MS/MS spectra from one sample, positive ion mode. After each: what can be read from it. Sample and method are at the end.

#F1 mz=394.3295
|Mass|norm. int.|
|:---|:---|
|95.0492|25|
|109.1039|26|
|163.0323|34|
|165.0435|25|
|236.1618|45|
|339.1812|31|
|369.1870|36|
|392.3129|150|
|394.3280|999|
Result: Tentative composition C22H45NNaO3+. It comes off at 6.8 min.

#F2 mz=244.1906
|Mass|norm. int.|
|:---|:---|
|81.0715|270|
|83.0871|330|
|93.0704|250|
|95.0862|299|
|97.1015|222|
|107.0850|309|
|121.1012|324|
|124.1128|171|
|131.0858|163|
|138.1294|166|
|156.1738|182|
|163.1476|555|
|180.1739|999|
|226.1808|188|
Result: Mass differences fit H2O to 226.1808, CH2O2 + H2O to 180.1739. Small ions: 124.1128 C8H14N+, 97.1015 C7H13+, 95.0862 C7H11+. No confident formula. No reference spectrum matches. It comes off at 4.6 min.

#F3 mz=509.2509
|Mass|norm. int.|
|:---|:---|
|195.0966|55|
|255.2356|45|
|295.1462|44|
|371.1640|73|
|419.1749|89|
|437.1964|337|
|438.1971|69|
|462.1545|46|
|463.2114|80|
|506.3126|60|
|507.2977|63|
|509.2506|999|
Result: Tentative composition C28H38NaO7+. It comes off at 6.8 min.

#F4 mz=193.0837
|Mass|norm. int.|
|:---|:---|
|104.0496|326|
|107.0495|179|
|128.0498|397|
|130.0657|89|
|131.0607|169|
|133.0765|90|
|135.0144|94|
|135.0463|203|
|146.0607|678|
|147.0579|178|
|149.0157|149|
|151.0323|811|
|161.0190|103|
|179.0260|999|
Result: Small ions: 133.0765 C8H9N2+, 131.0607 C8H7N2+. No confident formula. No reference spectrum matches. It comes off at 2.7 min.

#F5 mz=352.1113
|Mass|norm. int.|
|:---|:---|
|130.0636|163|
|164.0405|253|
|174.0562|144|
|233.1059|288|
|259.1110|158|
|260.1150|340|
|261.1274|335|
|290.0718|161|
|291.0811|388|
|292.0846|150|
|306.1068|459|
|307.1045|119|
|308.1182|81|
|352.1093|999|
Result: Mass differences fit CH2O2 to 306.1068. Candidate ion formulas, none certain: C16H19FN3O3S+, score 0.83. If right, neutral C16H18FN3O3S, [M+H]+. Assuming C16H19FN3O3S+: fragments: 306.1068 C15H17FN3OS+, 291.0811 C14H15N2O3S+. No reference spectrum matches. It comes off at 4.9 min.

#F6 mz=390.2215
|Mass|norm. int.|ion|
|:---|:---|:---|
|138.0424|80||
|164.0407|553|C8H8N2S+•|
|165.0473|999||
|166.0464|77||
|203.0597|56||
|259.1193|86||
|355.1836|277|C21H27N2OS+|
|356.1849|118||
|357.1845|53||
|372.2100|350|C21H30N3OS+|
|373.1950|837|C21H29N2O2S+|
|374.1983|211||
|390.2205|462|C21H32N3O2S+ (precursor)|
Result: Ion formula C21H32N3O2S+; adduct and structure open. (p = 0.96). It comes off at 5.0 min.

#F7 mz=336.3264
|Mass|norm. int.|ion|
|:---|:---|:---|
|81.0712|553||
|83.0855|483|C6H11+|
|93.0703|263|C7H9+|
|95.0864|999|C7H11+|
|97.1026|329||
|100.0752|286|C5H10NO+|
|107.0854|390|C8H11+|
|109.1018|678|C8H13+|
|121.1016|477|C9H13+|
|123.1162|394|C9H15+|
|133.1014|378|C10H13+|
|147.1182|522||
|149.1311|285||
|319.3003|401|C22H39O+|
Result: Ion formula C22H42NO+; adduct and structure open. (p = 0.97). It comes off at 7.5 min.

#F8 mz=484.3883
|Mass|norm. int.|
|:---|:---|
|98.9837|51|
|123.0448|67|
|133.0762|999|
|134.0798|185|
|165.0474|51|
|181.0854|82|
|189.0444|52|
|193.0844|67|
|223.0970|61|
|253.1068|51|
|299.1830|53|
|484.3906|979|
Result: Small ions: 133.0762 C8H9N2+, 123.0448 C7H7O2+. No confident formula. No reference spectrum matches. It comes off at 6.3 min.

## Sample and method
Sample origin: Ceratotherium simum simum
Acquired on: maXis
Preparation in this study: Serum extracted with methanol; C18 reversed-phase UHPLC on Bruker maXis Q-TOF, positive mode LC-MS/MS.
Treatment: digested
Extract: methanol
Material: serum
Title: SD Zoo - Rhino serum - 2020
